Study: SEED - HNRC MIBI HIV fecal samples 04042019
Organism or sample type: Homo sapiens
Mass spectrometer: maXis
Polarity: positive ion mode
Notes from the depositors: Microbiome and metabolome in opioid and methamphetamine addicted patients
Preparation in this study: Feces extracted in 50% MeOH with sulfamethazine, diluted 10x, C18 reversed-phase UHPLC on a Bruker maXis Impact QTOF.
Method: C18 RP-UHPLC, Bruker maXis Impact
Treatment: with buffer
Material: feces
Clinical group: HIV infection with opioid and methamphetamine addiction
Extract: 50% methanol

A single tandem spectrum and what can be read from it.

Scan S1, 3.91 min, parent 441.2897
117.0707 12 C9H9+
120.0810 17 C8H10N+
129.1024 7 C6H13N2O+
159.1180 9 C12H15+
205.1252 4
250.1606 100 C18H20N+
251.1637 23
252.1662 5
267.1866 4 C18H23N2+
268.1709 37 C18H22NO+
269.1729 8
285.1975 19 C18H25N2O+
366.2568 7 C23H32N3O+
384.2628 6 C23H34N3O2+
Interpretation: C25H37N4O3+; most likely C25H36N4O3 as [M+H]+. No structure assigned. Likely class: Carboxylic acids and derivatives. A better scan would help confirm this.
Candidates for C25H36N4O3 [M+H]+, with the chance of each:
  CNC(=O)NC(C(=O)NC(Cc1ccccc1)CC(O)C(N)Cc1ccccc1)C(C)C (in silico) 0.12
  not listed 0.88
